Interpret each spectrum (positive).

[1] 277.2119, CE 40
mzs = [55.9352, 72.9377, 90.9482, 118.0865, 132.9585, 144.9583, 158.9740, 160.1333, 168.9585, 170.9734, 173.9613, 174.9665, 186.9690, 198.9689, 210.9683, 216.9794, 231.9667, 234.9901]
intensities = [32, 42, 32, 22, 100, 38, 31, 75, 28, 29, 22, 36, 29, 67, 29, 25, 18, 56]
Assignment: Low-mass fragments fit 118.0865 C5H12NO2+. The spectrum may be mixed. Retention 1.6 min.

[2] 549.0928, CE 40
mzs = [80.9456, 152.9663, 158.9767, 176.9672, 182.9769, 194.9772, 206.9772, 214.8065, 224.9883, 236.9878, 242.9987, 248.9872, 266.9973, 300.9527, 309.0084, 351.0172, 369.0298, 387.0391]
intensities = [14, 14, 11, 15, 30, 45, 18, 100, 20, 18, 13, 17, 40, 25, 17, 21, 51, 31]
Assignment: Mass differences fit C6H12O6 to 369.0298, C12H20O10 to 224.9883. Retention 1.6 min.

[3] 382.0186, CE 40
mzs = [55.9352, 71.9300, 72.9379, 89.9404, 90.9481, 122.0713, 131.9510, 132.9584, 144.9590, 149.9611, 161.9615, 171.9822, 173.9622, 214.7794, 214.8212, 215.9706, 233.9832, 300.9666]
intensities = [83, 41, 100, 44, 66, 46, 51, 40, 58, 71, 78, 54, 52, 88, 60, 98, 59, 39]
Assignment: Reads as inorganic or metal-containing ion. Estimated probability 0.80. The spectrum may be mixed. Retention 1.6 min.

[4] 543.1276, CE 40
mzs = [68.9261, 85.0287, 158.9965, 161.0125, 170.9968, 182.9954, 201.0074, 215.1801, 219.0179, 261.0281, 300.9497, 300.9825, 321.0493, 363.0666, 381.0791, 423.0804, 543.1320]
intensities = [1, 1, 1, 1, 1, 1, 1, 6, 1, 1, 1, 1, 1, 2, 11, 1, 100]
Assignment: Mass differences fit C6H12O6 to 363.0666. Low-mass fragments fit 85.0287 C4H5O2+. Candidate ion formulas, none certain: C22H27N2O12S+ 0.16. Retention 1.6 min.

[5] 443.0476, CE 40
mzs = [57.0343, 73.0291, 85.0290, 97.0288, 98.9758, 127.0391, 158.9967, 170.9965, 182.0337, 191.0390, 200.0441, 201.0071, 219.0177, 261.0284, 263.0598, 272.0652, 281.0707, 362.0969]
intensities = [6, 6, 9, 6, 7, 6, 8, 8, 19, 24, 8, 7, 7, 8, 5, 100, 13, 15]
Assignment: Low-mass fragments fit 97.0288 C5H5O2+, 85.0290 C4H5O2+, 73.0291 C3H5O2+, 57.0343 C3H5O+. The spectrum may be mixed. Retention 1.7 min.

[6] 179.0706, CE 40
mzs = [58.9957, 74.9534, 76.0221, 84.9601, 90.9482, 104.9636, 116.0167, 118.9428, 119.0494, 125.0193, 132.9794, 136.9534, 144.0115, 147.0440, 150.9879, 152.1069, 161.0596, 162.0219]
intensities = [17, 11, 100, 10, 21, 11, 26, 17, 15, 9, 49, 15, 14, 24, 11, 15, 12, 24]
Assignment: No confident match or formula. The spectrum may be mixed. Retention 1.7 min.

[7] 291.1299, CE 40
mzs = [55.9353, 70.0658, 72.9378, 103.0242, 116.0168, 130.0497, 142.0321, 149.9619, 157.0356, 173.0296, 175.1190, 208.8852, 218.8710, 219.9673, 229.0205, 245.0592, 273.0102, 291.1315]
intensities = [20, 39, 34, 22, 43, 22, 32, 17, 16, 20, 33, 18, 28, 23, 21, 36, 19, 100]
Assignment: Low-mass fragments fit 130.0497 C5H8NO3+, 70.0658 C4H8N+. The spectrum may be mixed. Retention 1.7 min.

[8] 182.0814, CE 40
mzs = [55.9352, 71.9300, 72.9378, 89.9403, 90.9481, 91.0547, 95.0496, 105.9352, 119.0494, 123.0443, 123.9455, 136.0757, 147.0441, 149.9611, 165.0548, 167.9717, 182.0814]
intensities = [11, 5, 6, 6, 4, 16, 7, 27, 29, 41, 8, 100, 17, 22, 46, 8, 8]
label = ["", "", "", "", "", "C7H7+ (C2H5NO3 lost)", "C6H7O+ (C3H5NO2 lost)", "", "C8H7O+ (CH5NO2 lost)", "C7H7O2+ (C2H5NO lost)", "", "C8H10NO+ (CH2O2 lost)", "C9H7O2+ (H2O + NH3 lost)", "", "C9H9O3+ (NH3 lost)", "", "C9H12NO3+ (precursor)"]
Assignment: Likely Tyrosine, NC(Cc1ccc(O)cc1)C(=O)O or a close isomer (C9H11NO3, [M+H]+). Likely class: Carboxylic acids and derivatives. Estimated probability 0.90. Retention 1.7 min.
Ranked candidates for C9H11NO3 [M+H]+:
Tyrosine, NC(Cc1ccc(O)cc1)C(=O)O: 0.50
none of these: 0.50

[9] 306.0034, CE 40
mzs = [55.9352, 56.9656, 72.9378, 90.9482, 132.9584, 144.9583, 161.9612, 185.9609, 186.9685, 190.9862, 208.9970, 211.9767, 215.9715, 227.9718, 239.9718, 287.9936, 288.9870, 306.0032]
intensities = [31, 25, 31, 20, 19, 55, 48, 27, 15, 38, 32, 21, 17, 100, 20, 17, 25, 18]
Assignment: Reads as inorganic or metal-containing ion. Estimated probability 0.80. Retention 1.7 min.

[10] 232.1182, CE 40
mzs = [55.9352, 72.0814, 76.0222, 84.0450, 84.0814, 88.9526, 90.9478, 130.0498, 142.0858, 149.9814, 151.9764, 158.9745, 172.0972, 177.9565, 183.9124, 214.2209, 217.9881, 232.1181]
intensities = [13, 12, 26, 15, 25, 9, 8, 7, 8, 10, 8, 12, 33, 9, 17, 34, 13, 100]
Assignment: Tentative composition C10H18NO5+. This scan alone may not settle the call. The spectrum may be mixed. Retention 1.7 min.

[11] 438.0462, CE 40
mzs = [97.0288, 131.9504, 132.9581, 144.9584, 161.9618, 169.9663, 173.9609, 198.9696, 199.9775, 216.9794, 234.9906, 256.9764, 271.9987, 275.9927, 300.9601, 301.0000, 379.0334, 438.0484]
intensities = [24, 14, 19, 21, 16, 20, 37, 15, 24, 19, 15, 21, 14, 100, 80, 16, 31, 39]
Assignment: Reads as inorganic or metal-containing ion. Estimated probability 0.80. Retention 1.7 min.

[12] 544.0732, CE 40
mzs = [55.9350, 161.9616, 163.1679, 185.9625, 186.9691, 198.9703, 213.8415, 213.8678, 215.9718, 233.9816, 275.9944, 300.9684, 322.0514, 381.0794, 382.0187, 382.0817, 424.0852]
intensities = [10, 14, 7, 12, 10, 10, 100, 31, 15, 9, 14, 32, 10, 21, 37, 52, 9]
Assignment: Reads as inorganic or metal-containing ion. This scan alone may not settle the call. Estimated probability 0.78. The spectrum may be mixed. Retention 1.7 min.

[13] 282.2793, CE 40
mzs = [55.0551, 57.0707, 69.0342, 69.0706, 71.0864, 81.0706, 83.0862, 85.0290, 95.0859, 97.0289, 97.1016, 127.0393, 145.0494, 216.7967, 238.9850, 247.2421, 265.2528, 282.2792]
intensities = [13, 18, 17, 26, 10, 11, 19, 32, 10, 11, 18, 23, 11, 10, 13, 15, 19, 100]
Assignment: Mass differences fit NH3 to 265.2528, H2O + NH3 to 247.2421. Low-mass fragments fit 97.1016 C7H13+, 95.0859 C7H11+, 83.0862 C6H11+, 81.0706 C6H9+, 71.0864 C5H11+, 69.0706 C5H9+, 69.0342 C4H5O+, 57.0707 C4H9+, 55.0551 C4H7+. Retention 1.7 min.

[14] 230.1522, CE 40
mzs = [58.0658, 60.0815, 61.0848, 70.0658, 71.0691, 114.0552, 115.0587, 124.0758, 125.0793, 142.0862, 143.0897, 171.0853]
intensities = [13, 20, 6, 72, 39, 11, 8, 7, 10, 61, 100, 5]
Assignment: Low-mass fragments fit 70.0658 C4H8N+, 60.0815 C3H10N+, 58.0658 C3H8N+. The spectrum may be mixed. Retention 1.7 min.

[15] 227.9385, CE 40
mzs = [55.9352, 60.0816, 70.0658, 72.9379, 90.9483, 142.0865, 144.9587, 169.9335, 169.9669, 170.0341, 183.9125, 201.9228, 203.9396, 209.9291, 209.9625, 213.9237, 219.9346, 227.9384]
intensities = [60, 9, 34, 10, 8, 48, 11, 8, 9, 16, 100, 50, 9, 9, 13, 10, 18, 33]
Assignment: Reads as inorganic or metal-containing ion. Estimated probability 0.80. Retention 1.7 min.

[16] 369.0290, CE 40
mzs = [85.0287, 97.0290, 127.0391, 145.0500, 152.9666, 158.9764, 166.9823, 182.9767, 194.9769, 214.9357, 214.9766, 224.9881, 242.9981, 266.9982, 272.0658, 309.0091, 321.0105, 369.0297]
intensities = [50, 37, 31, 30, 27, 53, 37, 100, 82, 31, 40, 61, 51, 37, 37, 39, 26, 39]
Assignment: Mass differences fit C2H4O2 to 309.0091. Low-mass fragments fit 97.0290 C5H5O2+, 85.0287 C4H5O2+. Retention 1.7 min.

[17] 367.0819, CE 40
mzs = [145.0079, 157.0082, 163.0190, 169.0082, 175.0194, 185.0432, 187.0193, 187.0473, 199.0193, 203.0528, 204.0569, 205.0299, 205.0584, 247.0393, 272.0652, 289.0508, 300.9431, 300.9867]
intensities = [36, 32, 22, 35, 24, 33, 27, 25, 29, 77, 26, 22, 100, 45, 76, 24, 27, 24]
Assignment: Not annotated. The spectrum may be mixed. Retention 1.7 min.

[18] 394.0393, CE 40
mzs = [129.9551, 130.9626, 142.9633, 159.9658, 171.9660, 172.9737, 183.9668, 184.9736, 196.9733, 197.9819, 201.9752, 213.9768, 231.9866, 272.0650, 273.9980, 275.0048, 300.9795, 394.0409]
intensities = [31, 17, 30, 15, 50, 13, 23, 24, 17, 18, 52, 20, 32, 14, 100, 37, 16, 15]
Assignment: Reads as inorganic or metal-containing ion. Estimated probability 0.80. Retention 1.7 min.

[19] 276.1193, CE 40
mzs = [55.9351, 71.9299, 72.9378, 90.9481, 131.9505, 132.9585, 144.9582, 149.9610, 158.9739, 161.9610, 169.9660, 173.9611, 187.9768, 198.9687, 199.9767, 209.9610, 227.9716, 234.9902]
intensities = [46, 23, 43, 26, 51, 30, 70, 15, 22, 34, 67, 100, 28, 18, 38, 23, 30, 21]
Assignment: Reads as inorganic or metal-containing ion. Estimated probability 0.80. The spectrum may be mixed. Retention 1.7 min.

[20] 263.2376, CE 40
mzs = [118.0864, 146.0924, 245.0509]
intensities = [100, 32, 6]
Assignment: Unassigned. The spectrum may be mixed. Retention 1.7 min.

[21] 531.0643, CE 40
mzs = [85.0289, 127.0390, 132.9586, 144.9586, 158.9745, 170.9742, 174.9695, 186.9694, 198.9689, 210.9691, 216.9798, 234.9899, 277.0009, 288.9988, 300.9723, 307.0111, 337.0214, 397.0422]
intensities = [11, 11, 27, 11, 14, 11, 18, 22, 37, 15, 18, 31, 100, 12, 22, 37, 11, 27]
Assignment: Low-mass fragments fit 85.0289 C4H5O2+. Retention 1.7 min.

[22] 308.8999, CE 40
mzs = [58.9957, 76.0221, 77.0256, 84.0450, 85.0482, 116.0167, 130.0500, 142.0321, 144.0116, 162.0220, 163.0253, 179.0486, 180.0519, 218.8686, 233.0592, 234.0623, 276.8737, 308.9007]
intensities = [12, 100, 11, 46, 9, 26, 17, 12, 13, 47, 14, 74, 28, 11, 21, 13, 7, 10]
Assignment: Low-mass fragments fit 84.0450 C4H6NO+. The spectrum may be mixed. Retention 1.7 min.

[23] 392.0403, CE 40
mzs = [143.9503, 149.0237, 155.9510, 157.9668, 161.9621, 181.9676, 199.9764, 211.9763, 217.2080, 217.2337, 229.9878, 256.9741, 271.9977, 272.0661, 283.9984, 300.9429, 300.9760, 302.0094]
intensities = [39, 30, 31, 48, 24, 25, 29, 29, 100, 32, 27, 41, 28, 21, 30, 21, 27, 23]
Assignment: Reads as inorganic or metal-containing ion. This scan alone may not settle the call. Estimated probability 0.78. Retention 1.7 min.

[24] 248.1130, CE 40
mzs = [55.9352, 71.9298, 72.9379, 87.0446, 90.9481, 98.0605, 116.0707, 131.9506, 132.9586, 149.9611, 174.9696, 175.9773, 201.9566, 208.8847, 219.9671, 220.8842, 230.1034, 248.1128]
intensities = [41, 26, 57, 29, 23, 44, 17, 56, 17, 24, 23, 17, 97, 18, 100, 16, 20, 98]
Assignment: Tentative composition C10H18NO6+. Another ion of the same compound would help confirm this. Much of the strong signal is not assigned to this ion. The spectrum may be mixed. Retention 1.7 min.

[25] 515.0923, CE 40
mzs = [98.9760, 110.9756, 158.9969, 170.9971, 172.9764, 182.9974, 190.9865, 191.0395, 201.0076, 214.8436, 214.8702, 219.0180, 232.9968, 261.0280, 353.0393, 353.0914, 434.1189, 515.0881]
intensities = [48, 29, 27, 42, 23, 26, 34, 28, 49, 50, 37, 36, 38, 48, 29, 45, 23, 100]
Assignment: Reads as metal adduct ion. Estimated probability 0.57. Retention 1.7 min.

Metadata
Source: Triticum aestivum
MS platform: Thermo Q Exactive HF-X Orbitrap
This injection: method: positive polarity, C18; material: grain; extract: 80% methanol; strain: Zhoumai 22; sample source: wheat grains; chromatography: Reversed phase; Thermo Hypersil GOLD C18 (100 x 2.1mm, 1.9um)
Study: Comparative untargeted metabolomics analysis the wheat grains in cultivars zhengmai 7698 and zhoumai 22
